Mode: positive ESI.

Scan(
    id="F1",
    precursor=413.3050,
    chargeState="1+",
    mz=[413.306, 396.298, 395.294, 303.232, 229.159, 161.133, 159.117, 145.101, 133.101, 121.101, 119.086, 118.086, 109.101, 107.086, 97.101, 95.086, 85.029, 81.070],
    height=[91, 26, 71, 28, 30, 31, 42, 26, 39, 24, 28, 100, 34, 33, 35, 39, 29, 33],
    annotation=["C27H41O3+ (precursor)", "", "C27H39O2+", "C20H31O2+", "C16H21O+", "C12H17+", "C12H15+", "C11H13+", "", "", "C9H11+", "", "C8H13+", "C8H11+", "C7H13+", "C7H11+", "C4H5O2+", "C6H9+"]
)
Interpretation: The ion is C27H41O3+. Likely class: Steroids and steroid derivatives. Confidence 0.92. tR 4.2 min.

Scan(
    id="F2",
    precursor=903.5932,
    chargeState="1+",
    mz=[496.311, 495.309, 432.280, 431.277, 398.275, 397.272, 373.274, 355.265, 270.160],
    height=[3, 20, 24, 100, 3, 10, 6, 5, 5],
    annotation=["", "", "", "", "", "", "C24H37O3+", "C24H35O2+", ""]
)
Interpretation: Tentative composition C50H83N2O12+. Another ion of the same compound would help confirm this. Confidence 0.70. tR 4.3 min.

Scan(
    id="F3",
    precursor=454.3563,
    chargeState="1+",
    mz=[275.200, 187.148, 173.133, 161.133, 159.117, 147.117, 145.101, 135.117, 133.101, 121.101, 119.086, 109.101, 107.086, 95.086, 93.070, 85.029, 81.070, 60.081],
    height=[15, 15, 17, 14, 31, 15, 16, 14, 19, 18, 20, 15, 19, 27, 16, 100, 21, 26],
    annotation=["", "C14H19+", "C13H17+", "C12H17+", "C12H15+", "C11H15+", "C11H13+", "C10H15+", "", "", "C9H11+", "C8H13+", "C8H11+", "C7H11+", "C7H9+", "C4H5O2+", "C6H9+", "C3H10N+"]
)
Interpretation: Tentatively the lipid CAR 19:2;O (C26H47NO5, [M+H]+). Confidence 0.56. tR 4.3 min.

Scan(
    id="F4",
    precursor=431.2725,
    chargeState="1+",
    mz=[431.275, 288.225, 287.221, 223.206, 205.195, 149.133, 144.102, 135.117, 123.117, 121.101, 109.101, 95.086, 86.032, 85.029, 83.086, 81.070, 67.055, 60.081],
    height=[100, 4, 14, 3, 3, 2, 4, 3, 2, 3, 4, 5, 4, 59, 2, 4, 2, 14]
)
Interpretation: Small ions: 109.101 C8H13+, 95.086 C7H11+, 85.029 C4H5O2+, 81.070 C6H9+, 60.081 C3H10N+. tR 4.3 min.

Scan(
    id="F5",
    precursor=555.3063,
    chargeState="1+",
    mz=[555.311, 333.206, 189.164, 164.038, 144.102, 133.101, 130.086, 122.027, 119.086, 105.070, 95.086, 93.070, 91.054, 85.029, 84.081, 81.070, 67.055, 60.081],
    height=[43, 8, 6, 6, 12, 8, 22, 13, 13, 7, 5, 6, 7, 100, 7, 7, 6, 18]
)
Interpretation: Small ions: 119.086 C9H11+, 105.070 C8H9+, 95.086 C7H11+, 93.070 C7H9+, 91.054 C7H7+, 85.029 C4H5O2+, 84.081 C5H10N+, 81.070 C6H9+, 67.055 C5H7+, 60.081 C3H10N+. Candidate ion formulas, none certain: C31H43N2O7+, score 0.12. tR 4.3 min.

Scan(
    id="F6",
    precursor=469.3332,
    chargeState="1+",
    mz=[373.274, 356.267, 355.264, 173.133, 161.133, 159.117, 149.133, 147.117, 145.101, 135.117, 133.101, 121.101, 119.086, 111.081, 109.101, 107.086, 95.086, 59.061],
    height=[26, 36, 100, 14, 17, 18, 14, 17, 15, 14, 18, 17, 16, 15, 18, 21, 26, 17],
    annotation=["C24H37O3+", "", "C24H35O2+", "C13H17+", "C12H17+", "C12H15+", "C11H17+", "C11H15+", "C11H13+", "C10H15+", "", "", "C9H11+", "C7H11O+", "C8H13+", "C8H11+", "C7H11+", ""]
)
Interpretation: The ion is C30H45O4+. A better scan would help confirm this. Confidence 0.96. tR 4.3 min.

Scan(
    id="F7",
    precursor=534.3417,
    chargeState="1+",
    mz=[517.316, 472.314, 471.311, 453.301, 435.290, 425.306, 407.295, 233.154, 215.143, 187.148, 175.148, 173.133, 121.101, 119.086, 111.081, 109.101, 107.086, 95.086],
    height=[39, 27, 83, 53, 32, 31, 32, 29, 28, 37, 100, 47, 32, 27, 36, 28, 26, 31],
    annotation=["C30H45O7+", "", "C29H43O5+", "C29H41O4+", "C29H39O3+", "C28H41O3+", "C28H39O2+", "C15H21O2+", "C15H19O+", "C14H19+", "C13H19+", "C13H17+", "", "C9H11+", "C7H11O+", "C8H13+", "C8H11+", "C7H11+"]
)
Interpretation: Ion C30H48NO7+, likely [M+NH4]+ of C30H44O7; structure open. Confidence 0.74. tR 4.4 min.

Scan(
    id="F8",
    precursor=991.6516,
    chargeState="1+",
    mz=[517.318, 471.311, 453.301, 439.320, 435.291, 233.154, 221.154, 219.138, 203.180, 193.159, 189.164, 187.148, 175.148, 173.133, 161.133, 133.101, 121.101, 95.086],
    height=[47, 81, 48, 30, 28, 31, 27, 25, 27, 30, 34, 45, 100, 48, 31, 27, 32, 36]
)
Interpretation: Small ions: 173.133 C13H17+, 161.133 C12H17+, 95.086 C7H11+. tR 4.4 min.

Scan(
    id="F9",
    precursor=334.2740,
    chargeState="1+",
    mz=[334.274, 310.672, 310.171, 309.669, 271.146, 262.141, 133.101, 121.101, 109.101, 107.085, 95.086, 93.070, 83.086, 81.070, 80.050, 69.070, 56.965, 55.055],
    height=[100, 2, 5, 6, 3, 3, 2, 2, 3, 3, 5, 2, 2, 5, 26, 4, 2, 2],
    annotation=["C21H36NO2+ (precursor)", "", "", "", "", "", "", "", "C8H13+", "C8H11+", "C7H11+", "C7H9+", "C6H11+", "C6H9+", "C5H6N+", "C5H9+", "", "C4H7+"]
)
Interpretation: Tentatively 16-pyridin-1-ium-1-ylhexadecanoic acid, O=C(O)CCCCCCCCCCCCCCC[n+]1ccccc1 or a related isomer (C21H36NO2, [M]+). Confidence 0.59. tR 4.4 min.
Ranked candidates for C21H36NO2 [M]+: 0.59 16-pyridin-1-ium-1-ylhexadecanoic acid, O=C(O)CCCCCCCCCCCCCCC[n+]1ccccc1; 0.41 none of these

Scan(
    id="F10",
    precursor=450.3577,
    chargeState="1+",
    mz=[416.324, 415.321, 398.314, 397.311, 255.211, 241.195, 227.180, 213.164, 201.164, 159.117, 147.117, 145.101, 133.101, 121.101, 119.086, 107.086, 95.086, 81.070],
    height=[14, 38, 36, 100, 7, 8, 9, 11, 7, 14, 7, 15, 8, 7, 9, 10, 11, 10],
    annotation=["", "C27H43O3+", "", "C27H41O2+", "", "C18H25+", "C17H23+", "C16H21+", "C15H21+", "C12H15+", "C11H15+", "C11H13+", "", "", "C9H11+", "C8H11+", "C7H11+", "C6H9+"]
)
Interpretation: Ion C27H48NO4+, likely [M+NH4]+ of C27H44O4; structure open. Likely class: Steroids and steroid derivatives. Confidence 0.90. tR 4.4 min.
Ranked candidates for C27H44O4 [M+NH4]+: 0.17 3beta,7alpha-Dihydroxy-5-cholestenoate, CC(CCCC(C)C1CCC2C3C(O)C=C4CC(O)CCC4(C)C3CCC12C)C(=O)O; 0.03 CC(CCCC(C)C1CCC2C3=CCC4CC(O)CCC4(C)C3CC(O)C21C)C(=O)O (in silico); 0.80 none of these

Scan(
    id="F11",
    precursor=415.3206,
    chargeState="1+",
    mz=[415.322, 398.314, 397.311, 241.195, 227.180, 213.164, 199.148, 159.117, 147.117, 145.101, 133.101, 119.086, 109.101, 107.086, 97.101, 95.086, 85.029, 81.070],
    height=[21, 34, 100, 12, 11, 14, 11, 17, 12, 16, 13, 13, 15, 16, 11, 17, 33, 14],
    annotation=["C27H43O3+ (precursor)", "", "C27H41O2+", "C18H25+", "C17H23+", "C16H21+", "C15H19+", "C12H15+", "C11H15+", "C11H13+", "", "C9H11+", "C8H13+", "C8H11+", "C7H13+", "C7H11+", "C4H5O2+", "C6H9+"]
)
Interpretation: Likely trihydroxycholestanoic acid, CC(CCCC(C)C1CCC2C3C(O)CC4CC(O)CCC4(C)C3CC(O)C12C)C(=O)O or a close isomer (C27H46O5, [M+H-2H2O]+). Likely class: Steroids and steroid derivatives. Confidence 0.82. tR 4.4 min.
Ranked candidates for C27H46O5 [M+H-2H2O]+: 0.21 trihydroxycholestanoic acid, CC(CCCC(C)C1CCC2C3C(O)CC4CC(O)CCC4(C)C3CC(O)C12C)C(=O)O; 0.06 CC(CCCC(C)C1CC(O)C2C3C(O)CC4CC(O)CCC4(C)C3CCC12C)C(=O)O; 0.04 CCC1C(O)C2C(CC(O)C3(C)C(C(C)CC(C)C(=O)O)CCC23)C2(C)CCC(O)CC12; 0.69 none of these

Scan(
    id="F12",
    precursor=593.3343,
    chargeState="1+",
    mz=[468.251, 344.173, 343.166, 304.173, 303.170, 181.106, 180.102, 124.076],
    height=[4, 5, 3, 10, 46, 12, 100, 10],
    annotation=["", "", "", "", "C17H23N2O3+", "", "C10H14NO2+", "C7H10NO+"]
)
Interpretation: Tentatively Urobilinogen, CCC1=C(C)C(Cc2[nH]c(Cc3[nH]c(CC4NC(=O)C(C)=C4CC)c(C)c3CCC(=O)O)c(CCC(=O)O)c2C)NC1=O (C33H44N4O6, [M+H]+). Likely class: Tetrapyrroles and derivatives. Confidence 0.65. tR 4.4 min.
Ranked candidates for C33H44N4O6 [M+H]+: 0.65 Urobilinogen, CCC1=C(C)C(Cc2[nH]c(Cc3[nH]c(CC4NC(=O)C(C)=C4CC)c(C)c3CCC(=O)O)c(CCC(=O)O)c2C)NC1=O; 0.06 CCC1=C(C)C(Cc2[nH]c(Cc3[nH]c(CC4NC(=O)C(CC)=C4C)c(C)c3CCC(=O)O)c(CCC(=O)O)c2C)NC1=O; 0.29 none of these

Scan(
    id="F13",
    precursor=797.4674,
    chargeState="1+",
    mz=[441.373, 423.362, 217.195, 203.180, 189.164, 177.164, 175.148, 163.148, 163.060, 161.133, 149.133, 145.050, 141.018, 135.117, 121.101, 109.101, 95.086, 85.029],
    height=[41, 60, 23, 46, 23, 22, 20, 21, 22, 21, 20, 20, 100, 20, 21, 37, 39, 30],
    annotation=["C30H49O2+", "C30H47O+", "C16H25+", "C15H23+", "C14H21+", "C13H21+", "C13H19+", "C12H19+", "C6H11O5+", "C12H17+", "C11H17+", "C6H9O4+", "C6H5O4+", "C10H15+", "", "C8H13+", "C7H11+", "C4H5O2+"]
)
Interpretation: Tentatively Soyasaponin III, CC1(C)CC(O)C2(C)CCC3(C)C(=CCC4C5(C)CCC(OC6OC(C(=O)O)C(O)C(O)C6OC6OC(CO)C(O)C(O)C6O)C(C)(CO)C5CCC43C)C2C1 or a related isomer (C42H68O14, [M+H]+). Confidence 0.52. tR 4.4 min.
Ranked candidates for C42H68O14 [M+H]+: 0.29 Soyasaponin III, CC1(C)CC(O)C2(C)CCC3(C)C(=CCC4C5(C)CCC(OC6OC(C(=O)O)C(O)C(O)C6OC6OC(CO)C(O)C(O)C6O)C(C)(CO)C5CCC43C)C2C1; 0.71 none of these

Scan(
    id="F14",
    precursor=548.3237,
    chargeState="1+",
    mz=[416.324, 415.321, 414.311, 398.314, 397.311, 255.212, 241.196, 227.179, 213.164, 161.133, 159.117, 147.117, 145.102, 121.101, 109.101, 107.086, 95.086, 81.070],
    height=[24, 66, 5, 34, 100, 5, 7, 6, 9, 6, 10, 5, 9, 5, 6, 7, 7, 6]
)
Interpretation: Ion C27H50NO8S+, likely [M+NH4]+ of C27H46O8S; structure open. tR 4.4 min.

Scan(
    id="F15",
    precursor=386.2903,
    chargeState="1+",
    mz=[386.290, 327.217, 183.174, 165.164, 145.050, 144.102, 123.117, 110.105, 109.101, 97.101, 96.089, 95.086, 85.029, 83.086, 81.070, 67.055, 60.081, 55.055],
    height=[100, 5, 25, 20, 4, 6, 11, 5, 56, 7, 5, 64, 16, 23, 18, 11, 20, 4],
    annotation=["C21H40NO5+ (precursor)", "C18H31O5+", "C12H23O+", "C12H21+", "C6H9O4+", "C7H14NO2+", "C9H15+", "", "C8H13+", "C7H13+", "", "C7H11+", "C4H5O2+", "C6H11+", "C6H9+", "C5H7+", "C3H10N+", "C4H7+"]
)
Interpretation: Ion C21H40NO5+, likely [M+H]+ of C21H39NO5; structure open. Confidence 0.84. tR 4.4 min.

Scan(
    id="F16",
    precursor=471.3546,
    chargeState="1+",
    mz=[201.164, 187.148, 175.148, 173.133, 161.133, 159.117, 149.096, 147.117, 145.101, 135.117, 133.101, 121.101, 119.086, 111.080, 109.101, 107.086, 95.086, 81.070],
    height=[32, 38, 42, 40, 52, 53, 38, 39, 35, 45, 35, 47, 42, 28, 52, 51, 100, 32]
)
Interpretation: Small ions: 173.133 C13H17+, 161.133 C12H17+, 159.117 C12H15+, 147.117 C11H15+, 145.101 C11H13+, 135.117 C10H15+, 119.086 C9H11+, 109.101 C8H13+, 107.086 C8H11+, 95.086 C7H11+, 81.070 C6H9+. Candidate ion formulas, none certain: C24H47N4O5+, score 0.39; C22H52N2O6P+, score 0.08. tR 4.4 min.

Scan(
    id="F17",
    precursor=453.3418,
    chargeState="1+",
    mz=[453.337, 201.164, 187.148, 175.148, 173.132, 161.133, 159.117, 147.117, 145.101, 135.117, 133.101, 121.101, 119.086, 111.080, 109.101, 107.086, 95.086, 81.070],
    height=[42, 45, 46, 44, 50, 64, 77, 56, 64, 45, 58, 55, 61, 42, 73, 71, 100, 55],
    annotation=["", "C15H21+", "C14H19+", "C13H19+", "C13H17+", "C12H17+", "C12H15+", "C11H15+", "C11H13+", "C10H15+", "", "", "C9H11+", "C7H11O+", "C8H13+", "C8H11+", "C7H11+", "C6H9+"]
)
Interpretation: Tentative composition C24H45N4O4+. The call may need more than this one scan. Confidence 0.58. tR 4.5 min.
Ranked candidates for C24H44N4O4 [M+H]+: 0.24 O=C1CCCCCNC(=O)CCCCCNC(=O)CCCCCNC(=O)CCCCCN1; 0.76 none of these

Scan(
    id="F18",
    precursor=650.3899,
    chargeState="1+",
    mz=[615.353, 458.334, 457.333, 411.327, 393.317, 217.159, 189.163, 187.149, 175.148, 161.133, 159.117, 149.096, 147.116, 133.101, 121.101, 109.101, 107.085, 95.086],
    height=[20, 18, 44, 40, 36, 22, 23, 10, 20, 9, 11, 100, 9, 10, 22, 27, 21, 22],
    annotation=["C35H51O9+", "", "C29H45O4+", "C28H43O2+", "C28H41O+", "C15H21O+", "C14H21+", "C14H19+", "C13H19+", "C12H17+", "C12H15+", "C10H13O+", "C11H15+", "", "", "C8H13+", "C8H11+", "C7H11+"]
)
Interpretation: Ion C35H56NO10+, likely [M+NH4]+ of C35H52O10; structure open. Confidence 0.77. tR 4.5 min.

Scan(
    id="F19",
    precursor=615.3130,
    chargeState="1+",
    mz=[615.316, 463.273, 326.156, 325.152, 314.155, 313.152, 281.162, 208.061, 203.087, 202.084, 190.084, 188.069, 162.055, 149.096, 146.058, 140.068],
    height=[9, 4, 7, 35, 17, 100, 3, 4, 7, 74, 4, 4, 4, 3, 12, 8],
    annotation=["C33H44N4NaO6+ (precursor)", "", "", "", "", "", "", "C10H10NO4+", "", "C10H13NNaO2+", "", "", "", "", "C7H9NNaO+", "C5H11NNaO2+"]
)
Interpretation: Likely Urobilinogen, CCC1=C(C)C(Cc2[nH]c(Cc3[nH]c(CC4NC(=O)C(C)=C4CC)c(C)c3CCC(=O)O)c(CCC(=O)O)c2C)NC1=O (C33H44N4O6, [M+Na]+). Likely class: Tetrapyrroles and derivatives. Confidence 0.72. tR 4.5 min.
Ranked candidates for C33H44N4O6 [M+Na]+: 0.72 Urobilinogen, CCC1=C(C)C(Cc2[nH]c(Cc3[nH]c(CC4NC(=O)C(C)=C4CC)c(C)c3CCC(=O)O)c(CCC(=O)O)c2C)NC1=O; 0.08 CCC1=C(C)C(Cc2[nH]c(Cc3[nH]c(CC4NC(=O)C(CC)=C4C)c(C)c3CCC(=O)O)c(CCC(=O)O)c2C)NC1=O; 0.20 none of these

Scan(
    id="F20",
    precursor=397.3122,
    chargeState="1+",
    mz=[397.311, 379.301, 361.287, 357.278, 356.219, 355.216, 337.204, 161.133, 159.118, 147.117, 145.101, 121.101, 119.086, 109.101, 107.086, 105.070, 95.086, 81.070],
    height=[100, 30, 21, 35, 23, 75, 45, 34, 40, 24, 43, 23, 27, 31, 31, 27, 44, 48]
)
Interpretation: Neutral losses: H2O to 379.301. Small ions: 161.133 C12H17+, 159.118 C12H15+, 147.117 C11H15+, 145.101 C11H13+, 119.086 C9H11+, 109.101 C8H13+, 107.086 C8H11+, 105.070 C8H9+, 95.086 C7H11+, 81.070 C6H9+. tR 4.5 min.

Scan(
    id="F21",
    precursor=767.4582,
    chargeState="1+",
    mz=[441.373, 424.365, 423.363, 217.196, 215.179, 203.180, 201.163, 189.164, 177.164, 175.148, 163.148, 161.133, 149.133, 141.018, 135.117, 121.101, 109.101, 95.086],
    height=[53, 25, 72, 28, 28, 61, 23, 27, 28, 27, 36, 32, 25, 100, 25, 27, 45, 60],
    annotation=["C30H49O2+", "", "C30H47O+", "C16H25+", "C16H23+", "C15H23+", "C15H21+", "C14H21+", "C13H21+", "C13H19+", "C12H19+", "C12H17+", "C11H17+", "C6H5O4+", "C10H15+", "", "C8H13+", "C7H11+"]
)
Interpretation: Likely Soyasaponin IV, CC1(C)CC(O)C2(C)CCC3(C)C(=CCC4C5(C)CCC(OC6OC(C(=O)O)C(O)C(O)C6OC6OCC(O)C(O)C6O)C(C)(CO)C5CCC43C)C2C1 or a close isomer (C41H66O13, [M+H]+). Likely class: Prenol lipids. Confidence 0.89. tR 4.5 min.
Ranked candidates for C41H66O13 [M+H]+: 0.18 Soyasaponin IV, CC1(C)CC(O)C2(C)CCC3(C)C(=CCC4C5(C)CCC(OC6OC(C(=O)O)C(O)C(O)C6OC6OCC(O)C(O)C6O)C(C)(CO)C5CCC43C)C2C1; 0.82 none of these

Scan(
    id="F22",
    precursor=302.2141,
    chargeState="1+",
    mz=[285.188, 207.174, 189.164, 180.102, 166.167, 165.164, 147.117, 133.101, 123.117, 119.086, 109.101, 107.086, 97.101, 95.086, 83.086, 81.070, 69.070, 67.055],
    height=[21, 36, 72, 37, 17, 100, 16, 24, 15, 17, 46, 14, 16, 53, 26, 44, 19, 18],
    annotation=["C16H29O2S+", "C14H23O+", "C14H21+", "", "", "C12H21+", "C11H15+", "", "C9H15+", "C9H11+", "C8H13+", "C8H11+", "C7H13+", "C7H11+", "C6H11+", "C6H9+", "C5H9+", "C5H7+"]
)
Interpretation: Tentative composition C16H32NO2S+. Confidence 0.81. tR 4.5 min.

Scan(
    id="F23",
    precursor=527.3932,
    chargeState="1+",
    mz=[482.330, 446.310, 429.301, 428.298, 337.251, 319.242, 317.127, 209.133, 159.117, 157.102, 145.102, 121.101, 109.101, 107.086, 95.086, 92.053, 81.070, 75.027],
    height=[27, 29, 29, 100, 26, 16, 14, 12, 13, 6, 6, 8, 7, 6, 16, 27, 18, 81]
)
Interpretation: Small ions: 159.117 C12H15+, 157.102 C12H13+, 145.102 C11H13+, 109.101 C8H13+, 107.086 C8H11+, 95.086 C7H11+, 81.070 C6H9+. tR 4.5 min.

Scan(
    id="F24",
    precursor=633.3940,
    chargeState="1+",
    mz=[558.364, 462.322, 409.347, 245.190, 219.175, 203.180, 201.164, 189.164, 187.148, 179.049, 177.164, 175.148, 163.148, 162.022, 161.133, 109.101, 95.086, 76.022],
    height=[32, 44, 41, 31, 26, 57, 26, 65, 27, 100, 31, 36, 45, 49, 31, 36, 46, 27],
    annotation=["C33H52NO4S+", "C27H44NO5+", "C29H45O+", "C17H25O+", "C15H23O+", "C15H23+", "C15H21+", "C14H21+", "C14H19+", "", "C13H21+", "C13H19+", "C12H19+", "C5H8NO3S+", "C12H17+", "C8H13+", "C7H11+", "C2H6NS+"]
)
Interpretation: Ion C35H57N2O6S+, likely [M+H]+ of C35H56N2O6S; structure open. Confidence 0.71. tR 4.5 min.

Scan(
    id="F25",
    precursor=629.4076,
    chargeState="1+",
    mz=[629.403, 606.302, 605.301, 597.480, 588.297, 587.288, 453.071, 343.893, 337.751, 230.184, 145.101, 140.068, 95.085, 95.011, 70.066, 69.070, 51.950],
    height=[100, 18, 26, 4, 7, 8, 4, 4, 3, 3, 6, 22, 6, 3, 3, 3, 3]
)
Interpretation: Small ions: 145.101 C11H13+, 95.085 C7H11+, 70.066 C4H8N+, 69.070 C5H9+. tR 4.5 min.

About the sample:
Organism: Mus musculus
Acquired on: Q Exactive
Study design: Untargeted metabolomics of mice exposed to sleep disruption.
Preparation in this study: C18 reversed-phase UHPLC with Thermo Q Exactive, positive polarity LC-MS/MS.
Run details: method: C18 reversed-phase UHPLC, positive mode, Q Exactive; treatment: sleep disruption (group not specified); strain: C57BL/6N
Dataset: ONR MouseStudy
